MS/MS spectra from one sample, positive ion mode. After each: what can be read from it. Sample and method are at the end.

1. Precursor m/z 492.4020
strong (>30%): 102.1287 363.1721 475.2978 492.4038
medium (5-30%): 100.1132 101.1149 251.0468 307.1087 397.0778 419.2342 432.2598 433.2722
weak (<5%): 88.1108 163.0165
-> Fragments with one fitting formula: 102.1287 C6H16N+, 100.1132 C6H14N+. RT 3.3 min.

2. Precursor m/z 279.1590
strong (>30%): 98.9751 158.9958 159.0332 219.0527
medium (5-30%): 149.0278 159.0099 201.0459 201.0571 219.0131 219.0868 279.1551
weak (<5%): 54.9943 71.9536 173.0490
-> Probably not a sample metabolite as such: calcium adduct ion, CaC10H27N2O4+. Confidence 0.73. RT 3.4 min.

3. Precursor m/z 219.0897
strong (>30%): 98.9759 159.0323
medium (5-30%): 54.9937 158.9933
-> Reads as metal adduct ion. Confidence 0.71. RT 2.8 min.

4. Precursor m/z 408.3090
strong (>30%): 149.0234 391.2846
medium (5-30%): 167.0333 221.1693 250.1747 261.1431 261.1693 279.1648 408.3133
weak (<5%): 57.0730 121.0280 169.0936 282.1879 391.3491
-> Likely formula C24H38O4 ([M+NH4]+, ion C24H42NO4+). Confidence 0.87. RT 3.3 min.
Peaks: 121.0280: C7H5O2+ | 149.0234: C8H5O3+ | 391.2846: C24H39O4+ (NH3 lost) | 408.3133: precursor
Ranked candidates for C24H38O4 [M+NH4]+: 0.30 Bis(2-ethylhexyl) terephthalate, CCCCC(CC)COC(=O)c1ccc(C(=O)OCC(CC)CCCC)cc1 | 0.09 bis(2-ethylhexyl) benzene-1,3-dicarboxylate, CCCCC(CC)COC(=O)c1cccc(C(=O)OCC(CC)CCCC)c1 | 0.06 dioctyl benzene-1,4-dicarboxylate, CCCCCCCCOC(=O)c1ccc(C(=O)OCCCCCCCC)cc1 | 0.04 bis(6-methylheptyl) benzene-1,3-dicarboxylate, CC(C)CCCCCOC(=O)c1cccc(C(=O)OCCCCCC(C)C)c1 | 0.04 dioctyl benzene-1,3-dicarboxylate, CCCCCCCCOC(=O)c1cccc(C(=O)OCCCCCCCC)c1 | 0.47 not listed

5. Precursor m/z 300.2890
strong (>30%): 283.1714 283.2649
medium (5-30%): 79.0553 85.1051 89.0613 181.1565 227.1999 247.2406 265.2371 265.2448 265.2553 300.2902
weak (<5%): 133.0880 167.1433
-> The ion is C18H38NO2+. This scan alone may not settle the call. RT 3.1 min.

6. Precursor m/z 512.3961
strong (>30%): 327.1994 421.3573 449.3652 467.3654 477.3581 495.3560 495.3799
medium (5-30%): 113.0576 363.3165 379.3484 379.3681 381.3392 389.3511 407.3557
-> Tentative composition C29H54NO6+. This scan alone may not settle the call. RT 3.8 min.

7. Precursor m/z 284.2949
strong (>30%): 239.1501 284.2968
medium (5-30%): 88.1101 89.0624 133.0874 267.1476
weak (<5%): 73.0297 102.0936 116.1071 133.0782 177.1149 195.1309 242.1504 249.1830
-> Tentative composition C18H38NO+. RT 3.4 min.

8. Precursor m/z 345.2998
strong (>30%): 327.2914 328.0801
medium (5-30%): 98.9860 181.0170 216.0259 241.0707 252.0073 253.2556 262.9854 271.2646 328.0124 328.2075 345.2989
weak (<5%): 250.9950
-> Tentative composition C20H41O4+. This scan alone may not settle the call. RT 3.2 min.

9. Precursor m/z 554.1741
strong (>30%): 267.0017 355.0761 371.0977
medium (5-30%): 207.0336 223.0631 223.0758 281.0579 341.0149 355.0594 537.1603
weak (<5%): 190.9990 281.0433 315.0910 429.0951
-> Reads as siloxane background ion. Confidence 0.95. RT 3.0 min.

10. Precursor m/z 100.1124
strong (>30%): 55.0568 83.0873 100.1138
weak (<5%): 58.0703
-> The ion is C6H14N+. RT 3.1 min.

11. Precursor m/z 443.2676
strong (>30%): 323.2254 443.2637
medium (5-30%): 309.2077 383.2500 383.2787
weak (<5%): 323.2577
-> Ranked ion formulas (unconfirmed): C21H39N4O4S+ (score 0.11, explains 100%). Losses from the precursor: C2H4O2 to 383.2500. RT 3.1 min.

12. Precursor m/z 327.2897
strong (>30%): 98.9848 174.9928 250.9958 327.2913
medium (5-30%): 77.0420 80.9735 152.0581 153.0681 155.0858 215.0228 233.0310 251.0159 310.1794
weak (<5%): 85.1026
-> Tentative composition C20H39O3+. Another ion of the same compound would help confirm this. RT 3.1 min.

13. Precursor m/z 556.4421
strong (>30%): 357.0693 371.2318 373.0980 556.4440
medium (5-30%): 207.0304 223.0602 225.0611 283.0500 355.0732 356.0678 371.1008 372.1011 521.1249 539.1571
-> The ion is C28H62NO9+. This scan alone may not settle the call. Much of the strong signal is not assigned to this ion. RT 3.0 min.

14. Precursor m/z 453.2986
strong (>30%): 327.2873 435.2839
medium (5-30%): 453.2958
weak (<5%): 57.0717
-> Tentative composition C22H46O7P+. This scan alone may not settle the call. RT 3.2 min.

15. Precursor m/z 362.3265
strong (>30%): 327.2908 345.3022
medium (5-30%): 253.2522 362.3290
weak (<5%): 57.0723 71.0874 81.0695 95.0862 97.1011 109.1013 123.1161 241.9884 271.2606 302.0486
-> Probably MG 17:0, C20H40O4, as [M+NH4]+. Confidence 0.83. RT 3.2 min.
Peaks: 253.2522: C17H33O+ | 327.2908: C20H39O3+ (H2O + NH3 lost) | 345.3022: C20H41O4+ (NH3 lost) | 362.3290: precursor

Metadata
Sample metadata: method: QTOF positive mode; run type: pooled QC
Project: Metabolomics Workbench ST000777 - GNPS - Metabolic Adaptations to Chronic and Acute Exercise in Overweight Adults (ATX-Study) preliminary data
Accession: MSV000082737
